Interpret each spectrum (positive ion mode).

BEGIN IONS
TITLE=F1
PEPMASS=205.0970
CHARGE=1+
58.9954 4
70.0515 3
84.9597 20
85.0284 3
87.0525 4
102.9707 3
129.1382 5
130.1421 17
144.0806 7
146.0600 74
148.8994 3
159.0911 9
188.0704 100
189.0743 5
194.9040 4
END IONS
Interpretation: [M+H]+ of C11H12N2O2, probably Tryptophan, NC(Cc1c[nH]c2ccccc12)C(=O)O. Likely class: Indoles and derivatives. RT 0.8 min.
Peaks: 144.0806 C10H10N+ loss of CH3NO2 | 146.0600 C9H8NO+ loss of C2H5NO | 159.0911 C10H11N2+ tryptophan immonium | 188.0704 C11H10NO2+ loss of NH3
Structure candidates for C11H12N2O2 [M+H]+, most likely first: Tryptophan, NC(Cc1c[nH]c2ccccc12)C(=O)O 81% | something else 19%

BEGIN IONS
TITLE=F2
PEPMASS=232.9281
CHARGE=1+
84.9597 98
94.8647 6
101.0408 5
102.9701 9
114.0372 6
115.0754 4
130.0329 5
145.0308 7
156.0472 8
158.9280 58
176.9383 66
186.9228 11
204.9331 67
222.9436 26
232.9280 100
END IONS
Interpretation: Likely inorganic or metal-containing ion. RT 0.8 min.

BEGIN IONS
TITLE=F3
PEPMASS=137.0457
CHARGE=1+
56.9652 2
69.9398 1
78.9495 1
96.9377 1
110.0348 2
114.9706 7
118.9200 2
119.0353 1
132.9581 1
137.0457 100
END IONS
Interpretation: Ion C5H5N4O+, likely [M+H]+ of C5H4N4O; structure open. RT 0.8 min.

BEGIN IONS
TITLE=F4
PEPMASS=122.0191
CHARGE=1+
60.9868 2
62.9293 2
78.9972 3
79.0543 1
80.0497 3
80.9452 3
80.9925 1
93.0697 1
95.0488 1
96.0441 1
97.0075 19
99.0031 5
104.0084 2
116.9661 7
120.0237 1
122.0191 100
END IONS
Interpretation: Neutral losses: H2O to 104.0084. RT 0.9 min.

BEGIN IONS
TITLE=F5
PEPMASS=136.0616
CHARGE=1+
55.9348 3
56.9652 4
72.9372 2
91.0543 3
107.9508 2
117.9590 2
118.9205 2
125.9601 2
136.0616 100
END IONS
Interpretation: Likely inorganic or metal-containing ion. RT 0.9 min.

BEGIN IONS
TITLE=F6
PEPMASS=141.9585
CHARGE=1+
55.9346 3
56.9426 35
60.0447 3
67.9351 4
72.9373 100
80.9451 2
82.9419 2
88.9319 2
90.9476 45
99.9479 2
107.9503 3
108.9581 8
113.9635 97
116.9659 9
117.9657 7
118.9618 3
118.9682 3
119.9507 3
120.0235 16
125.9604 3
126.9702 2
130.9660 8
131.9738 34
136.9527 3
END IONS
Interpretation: Likely inorganic or metal-containing ion. RT 1.0 min.

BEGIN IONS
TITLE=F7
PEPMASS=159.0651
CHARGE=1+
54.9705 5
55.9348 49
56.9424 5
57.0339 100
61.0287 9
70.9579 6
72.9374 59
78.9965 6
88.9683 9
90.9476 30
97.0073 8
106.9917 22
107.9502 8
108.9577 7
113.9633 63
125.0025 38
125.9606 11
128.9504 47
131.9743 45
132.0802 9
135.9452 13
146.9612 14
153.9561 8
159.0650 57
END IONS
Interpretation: Tentative composition C7H11O4+. A better scan would help confirm this. Much of the strong signal is not assigned to this ion. RT 1.1 min.

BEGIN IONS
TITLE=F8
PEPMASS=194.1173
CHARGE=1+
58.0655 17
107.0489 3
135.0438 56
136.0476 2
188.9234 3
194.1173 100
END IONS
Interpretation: Tentatively (4-carboxyphenyl)methyl-trimethylazanium, C[N+](C)(C)Cc1ccc(C(=O)O)cc1 (C11H16NO2, [M]+). RT 1.1 min.
Peaks: 58.0655 C3H8N+ loss of C8H8O2 | 107.0489 C7H7O+ loss of C4H9NO | 135.0438 C8H7O2+ loss of C3H9N | 194.1173 C11H16NO2+ precursor
Structure candidates for C11H16NO2 [M]+, most likely first: (4-carboxyphenyl)methyl-trimethylazanium, C[N+](C)(C)Cc1ccc(C(=O)O)cc1 58% | (3-carboxyphenyl)methyl-trimethylazanium, C[N+](C)(C)Cc1cccc(C(=O)O)c1 6% | something else 36%

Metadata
Species: Mus musculus
Instrument: Q Exactive
Preparation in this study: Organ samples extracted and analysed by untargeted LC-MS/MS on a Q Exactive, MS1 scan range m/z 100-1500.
Sex: female
Material: brain
Title: ABX 3D Mouse Plates 22-28
